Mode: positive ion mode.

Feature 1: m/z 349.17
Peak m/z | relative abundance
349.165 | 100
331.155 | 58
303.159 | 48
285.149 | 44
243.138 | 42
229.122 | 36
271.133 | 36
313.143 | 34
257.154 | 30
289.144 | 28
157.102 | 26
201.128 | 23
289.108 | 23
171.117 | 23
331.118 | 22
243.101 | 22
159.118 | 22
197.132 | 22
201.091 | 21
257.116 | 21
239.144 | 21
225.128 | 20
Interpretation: By mass alone: 171.117 C13H15+, 159.118 C12H15+. Observed at 375 s.

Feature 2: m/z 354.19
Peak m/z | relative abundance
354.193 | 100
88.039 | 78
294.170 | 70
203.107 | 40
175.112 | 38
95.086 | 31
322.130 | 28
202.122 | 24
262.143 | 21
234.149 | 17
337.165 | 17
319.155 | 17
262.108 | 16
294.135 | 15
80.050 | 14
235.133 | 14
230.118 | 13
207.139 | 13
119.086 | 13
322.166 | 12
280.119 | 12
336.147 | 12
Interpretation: By mass alone: 119.086 C9H11+, 95.086 C7H11+, 88.039 C3H6NO2+, 80.050 C5H6N+. Observed at 359 s.

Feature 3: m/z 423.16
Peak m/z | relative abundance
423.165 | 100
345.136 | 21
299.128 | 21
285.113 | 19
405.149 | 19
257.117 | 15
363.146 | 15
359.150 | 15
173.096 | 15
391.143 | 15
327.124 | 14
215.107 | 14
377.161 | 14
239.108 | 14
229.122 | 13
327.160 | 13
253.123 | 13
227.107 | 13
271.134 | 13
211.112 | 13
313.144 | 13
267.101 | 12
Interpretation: Reads as calcium adduct ion (CaC16H33NO7S+). Confidence 0.82. Observed at 366 s.

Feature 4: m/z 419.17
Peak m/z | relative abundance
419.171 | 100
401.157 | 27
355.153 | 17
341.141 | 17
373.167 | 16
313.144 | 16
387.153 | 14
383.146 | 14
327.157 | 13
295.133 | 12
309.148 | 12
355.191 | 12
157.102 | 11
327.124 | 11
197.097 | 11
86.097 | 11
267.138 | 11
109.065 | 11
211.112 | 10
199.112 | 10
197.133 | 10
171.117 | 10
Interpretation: Reads as metal adduct ion. Confidence 0.69. Observed at 367 s.

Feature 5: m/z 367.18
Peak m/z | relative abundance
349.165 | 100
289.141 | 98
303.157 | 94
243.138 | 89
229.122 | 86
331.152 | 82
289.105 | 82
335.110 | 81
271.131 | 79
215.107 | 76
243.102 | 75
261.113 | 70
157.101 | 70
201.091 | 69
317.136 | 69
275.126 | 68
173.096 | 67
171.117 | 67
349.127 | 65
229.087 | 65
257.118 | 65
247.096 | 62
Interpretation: Reads as calcium adduct ion (CaC18H31O5+). Confidence 0.50. Observed at 375 s.

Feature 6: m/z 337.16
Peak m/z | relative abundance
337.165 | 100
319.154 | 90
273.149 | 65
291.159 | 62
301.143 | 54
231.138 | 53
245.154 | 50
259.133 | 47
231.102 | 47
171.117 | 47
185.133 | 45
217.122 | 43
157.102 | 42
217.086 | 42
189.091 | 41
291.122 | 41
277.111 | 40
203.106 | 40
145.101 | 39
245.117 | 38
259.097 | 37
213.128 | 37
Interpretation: Reads as calcium adduct ion (CaC13H31NO4S+). Confidence 0.70. Observed at 364 s.

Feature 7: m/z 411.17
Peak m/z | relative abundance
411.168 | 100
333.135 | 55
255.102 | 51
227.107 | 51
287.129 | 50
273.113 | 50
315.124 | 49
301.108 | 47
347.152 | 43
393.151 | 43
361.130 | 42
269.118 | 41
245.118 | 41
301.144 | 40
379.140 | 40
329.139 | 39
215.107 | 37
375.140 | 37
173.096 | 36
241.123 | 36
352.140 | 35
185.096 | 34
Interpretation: Reads as calcium adduct ion (CaC16H34NO6Cl+). Confidence 0.74. Observed at 359 s.

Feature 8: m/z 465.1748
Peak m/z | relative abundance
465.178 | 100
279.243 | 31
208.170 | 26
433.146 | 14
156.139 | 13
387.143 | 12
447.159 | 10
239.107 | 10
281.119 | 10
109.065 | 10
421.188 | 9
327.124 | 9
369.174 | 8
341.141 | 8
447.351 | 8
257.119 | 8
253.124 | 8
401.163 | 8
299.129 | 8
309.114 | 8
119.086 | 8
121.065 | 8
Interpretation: By mass alone: 121.065 C8H9O+, 119.086 C9H11+. Observed at 379 s.

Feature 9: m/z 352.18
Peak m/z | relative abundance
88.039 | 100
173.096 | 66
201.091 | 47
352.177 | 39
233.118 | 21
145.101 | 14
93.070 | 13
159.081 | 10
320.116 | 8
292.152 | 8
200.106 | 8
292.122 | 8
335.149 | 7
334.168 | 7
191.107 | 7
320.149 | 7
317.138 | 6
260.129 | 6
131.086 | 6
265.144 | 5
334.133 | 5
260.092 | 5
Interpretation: Reads as calcium adduct ion (CaC17H30NO4+). Confidence 0.68. Observed at 355 s.

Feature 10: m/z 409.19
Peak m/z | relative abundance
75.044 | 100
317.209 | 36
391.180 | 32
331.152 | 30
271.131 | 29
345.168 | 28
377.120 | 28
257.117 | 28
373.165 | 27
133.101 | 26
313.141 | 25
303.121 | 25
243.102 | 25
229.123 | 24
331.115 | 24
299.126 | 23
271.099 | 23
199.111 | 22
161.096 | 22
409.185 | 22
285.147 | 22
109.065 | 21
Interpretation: Reads as calcium adduct ion (CaC17H36NO5Cl+). This scan alone may not settle the call. Confidence 0.79. Observed at 370 s.

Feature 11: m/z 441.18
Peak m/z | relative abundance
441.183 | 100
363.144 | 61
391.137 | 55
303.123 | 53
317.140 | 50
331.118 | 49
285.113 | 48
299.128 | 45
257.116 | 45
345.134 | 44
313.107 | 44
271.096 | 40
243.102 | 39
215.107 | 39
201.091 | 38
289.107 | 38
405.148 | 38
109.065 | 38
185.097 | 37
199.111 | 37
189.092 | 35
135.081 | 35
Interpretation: Reads as calcium adduct ion (CaC17H36NO7Cl+). Confidence 0.68. Observed at 374 s.

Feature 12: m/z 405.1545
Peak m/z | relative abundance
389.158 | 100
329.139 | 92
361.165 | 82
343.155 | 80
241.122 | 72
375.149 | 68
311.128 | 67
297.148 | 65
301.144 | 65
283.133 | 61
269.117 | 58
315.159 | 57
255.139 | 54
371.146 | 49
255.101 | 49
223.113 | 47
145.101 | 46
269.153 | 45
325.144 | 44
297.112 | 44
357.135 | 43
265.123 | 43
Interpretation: Reads as calcium adduct ion (CaC15H29N2O8+). Confidence 0.68. Observed at 365 s.

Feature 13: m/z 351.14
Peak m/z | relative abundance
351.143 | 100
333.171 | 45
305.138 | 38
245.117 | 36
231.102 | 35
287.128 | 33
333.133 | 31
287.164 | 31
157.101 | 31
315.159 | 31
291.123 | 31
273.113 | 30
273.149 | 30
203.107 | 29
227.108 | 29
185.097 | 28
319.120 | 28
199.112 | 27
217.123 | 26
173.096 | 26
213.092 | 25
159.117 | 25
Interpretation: Reads as calcium adduct ion (CaC18H28O2Cl+). Confidence 0.57. Observed at 372 s.

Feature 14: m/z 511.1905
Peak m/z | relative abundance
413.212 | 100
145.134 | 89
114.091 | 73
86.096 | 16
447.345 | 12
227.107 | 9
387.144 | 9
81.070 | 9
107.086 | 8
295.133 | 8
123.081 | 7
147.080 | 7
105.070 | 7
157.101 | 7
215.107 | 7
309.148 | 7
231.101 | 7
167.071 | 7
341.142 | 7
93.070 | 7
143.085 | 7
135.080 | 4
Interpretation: By mass alone: 143.085 C11H11+, 123.081 C8H11O+, 107.086 C8H11+, 105.070 C8H9+, 93.070 C7H9+, 86.096 C5H12N+, 81.070 C6H9+. Observed at 393 s.

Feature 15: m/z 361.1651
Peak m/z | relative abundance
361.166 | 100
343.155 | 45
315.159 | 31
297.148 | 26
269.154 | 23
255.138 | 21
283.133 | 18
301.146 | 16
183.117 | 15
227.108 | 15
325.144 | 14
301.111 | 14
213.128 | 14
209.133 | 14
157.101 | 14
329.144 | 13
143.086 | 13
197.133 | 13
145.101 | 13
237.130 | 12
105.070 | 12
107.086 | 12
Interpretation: By mass alone: 143.086 C11H11+, 107.086 C8H11+, 105.070 C8H9+. Observed at 369 s.

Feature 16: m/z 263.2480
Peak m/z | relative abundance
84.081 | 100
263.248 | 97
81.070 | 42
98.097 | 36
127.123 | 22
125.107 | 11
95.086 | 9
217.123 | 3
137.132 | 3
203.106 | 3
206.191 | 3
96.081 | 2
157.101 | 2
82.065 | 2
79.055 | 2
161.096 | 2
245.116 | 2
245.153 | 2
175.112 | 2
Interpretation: By mass alone: 127.123 C7H15N2+, 125.107 C7H13N2+, 98.097 C6H12N+, 95.086 C7H11+, 84.081 C5H10N+, 81.070 C6H9+. Observed at 393 s.

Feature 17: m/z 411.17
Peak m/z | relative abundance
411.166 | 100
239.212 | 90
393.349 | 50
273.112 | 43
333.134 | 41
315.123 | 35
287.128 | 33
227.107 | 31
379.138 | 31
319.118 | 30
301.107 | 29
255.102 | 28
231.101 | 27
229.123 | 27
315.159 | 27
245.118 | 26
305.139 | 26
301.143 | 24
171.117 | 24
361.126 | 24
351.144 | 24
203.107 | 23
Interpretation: Reads as calcium adduct ion (CaC16H34NO6Cl+). This scan alone may not settle the call. Confidence 0.72. Observed at 393 s.

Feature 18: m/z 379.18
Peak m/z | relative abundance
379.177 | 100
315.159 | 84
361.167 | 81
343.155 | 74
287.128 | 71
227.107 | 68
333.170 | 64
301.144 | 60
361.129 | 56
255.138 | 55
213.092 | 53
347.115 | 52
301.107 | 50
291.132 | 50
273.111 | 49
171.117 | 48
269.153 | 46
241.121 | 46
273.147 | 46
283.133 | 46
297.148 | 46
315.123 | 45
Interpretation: Reads as calcium adduct ion (CaC16H34NO4Cl+). Confidence 0.53. Observed at 355 s.

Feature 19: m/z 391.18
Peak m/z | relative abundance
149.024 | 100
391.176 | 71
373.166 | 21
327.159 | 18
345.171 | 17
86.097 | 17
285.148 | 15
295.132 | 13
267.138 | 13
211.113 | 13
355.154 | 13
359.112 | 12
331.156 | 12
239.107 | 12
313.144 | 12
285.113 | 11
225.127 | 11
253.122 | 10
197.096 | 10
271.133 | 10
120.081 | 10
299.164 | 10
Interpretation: By mass alone: 120.081 C8H10N+, 86.097 C5H12N+. Observed at 383 s.

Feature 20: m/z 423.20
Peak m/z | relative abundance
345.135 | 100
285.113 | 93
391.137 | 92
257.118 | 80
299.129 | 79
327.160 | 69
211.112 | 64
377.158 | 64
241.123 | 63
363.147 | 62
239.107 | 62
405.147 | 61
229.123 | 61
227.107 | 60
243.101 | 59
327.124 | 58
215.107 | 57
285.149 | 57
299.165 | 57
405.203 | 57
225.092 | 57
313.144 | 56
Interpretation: Reads as calcium adduct ion (CaC16H35N2O8+). Confidence 0.58. Observed at 386 s.

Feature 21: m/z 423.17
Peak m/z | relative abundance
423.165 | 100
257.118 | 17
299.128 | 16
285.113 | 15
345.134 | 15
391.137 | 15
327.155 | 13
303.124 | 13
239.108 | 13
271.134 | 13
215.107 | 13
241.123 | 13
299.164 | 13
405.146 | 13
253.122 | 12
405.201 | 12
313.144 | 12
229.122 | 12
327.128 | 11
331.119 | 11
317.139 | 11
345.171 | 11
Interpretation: Reads as calcium adduct ion (CaC17H34NO6Cl+). Confidence 0.62. Observed at 391 s.

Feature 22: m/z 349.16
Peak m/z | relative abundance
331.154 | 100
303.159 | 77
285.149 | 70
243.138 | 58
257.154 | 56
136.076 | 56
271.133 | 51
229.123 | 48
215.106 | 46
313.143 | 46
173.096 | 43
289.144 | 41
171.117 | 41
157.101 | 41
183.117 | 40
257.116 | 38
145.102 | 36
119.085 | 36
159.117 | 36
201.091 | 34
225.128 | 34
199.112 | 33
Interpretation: By mass alone: 171.117 C13H15+, 159.117 C12H15+, 119.085 C9H11+. Observed at 356 s.

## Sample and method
Source given for the study: environmental samples
Acquired on: Q Exactive
Study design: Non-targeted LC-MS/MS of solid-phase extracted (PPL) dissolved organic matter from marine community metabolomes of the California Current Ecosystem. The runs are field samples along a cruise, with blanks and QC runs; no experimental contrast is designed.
Material: seawater dissolved organic matter
Method: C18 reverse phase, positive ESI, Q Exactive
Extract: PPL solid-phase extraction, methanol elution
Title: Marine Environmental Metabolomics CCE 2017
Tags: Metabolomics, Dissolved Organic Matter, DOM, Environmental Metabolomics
